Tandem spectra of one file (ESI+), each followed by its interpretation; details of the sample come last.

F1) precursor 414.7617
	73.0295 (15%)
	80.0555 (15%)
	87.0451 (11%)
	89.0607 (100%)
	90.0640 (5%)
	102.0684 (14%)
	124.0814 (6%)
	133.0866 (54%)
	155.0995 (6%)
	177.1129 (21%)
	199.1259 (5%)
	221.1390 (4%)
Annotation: Low-mass fragments fit 89.0607 C4H9O2+, 87.0451 C4H7O2+. tR 301 s.

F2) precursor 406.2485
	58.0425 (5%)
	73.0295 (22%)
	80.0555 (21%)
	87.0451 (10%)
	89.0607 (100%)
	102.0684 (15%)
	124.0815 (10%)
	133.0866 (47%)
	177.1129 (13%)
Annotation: Low-mass fragments fit 89.0607 C4H9O2+, 87.0451 C4H7O2+. tR 302 s.

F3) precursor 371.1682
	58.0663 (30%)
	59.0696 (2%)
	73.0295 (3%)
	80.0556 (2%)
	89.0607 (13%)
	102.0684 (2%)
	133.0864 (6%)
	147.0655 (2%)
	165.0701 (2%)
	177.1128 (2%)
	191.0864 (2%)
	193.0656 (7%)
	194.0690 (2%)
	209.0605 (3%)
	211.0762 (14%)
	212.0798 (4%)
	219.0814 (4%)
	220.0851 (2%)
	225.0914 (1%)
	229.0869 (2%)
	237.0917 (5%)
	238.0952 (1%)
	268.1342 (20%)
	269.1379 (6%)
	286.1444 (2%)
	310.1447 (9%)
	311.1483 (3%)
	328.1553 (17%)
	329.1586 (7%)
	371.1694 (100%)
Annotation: Likely Diacetylmorphine (Heroin), CC(=O)Oc1ccc2c3c1OC1C(OC(C)=O)C=CC4C(C2)N(C)CCC341 or a close isomer (C21H23NO5, [M+H]+). The selected precursor is its M+1 isotope peak. tR 298 s.

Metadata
Method: laboratory 12
Run type: blank
Study: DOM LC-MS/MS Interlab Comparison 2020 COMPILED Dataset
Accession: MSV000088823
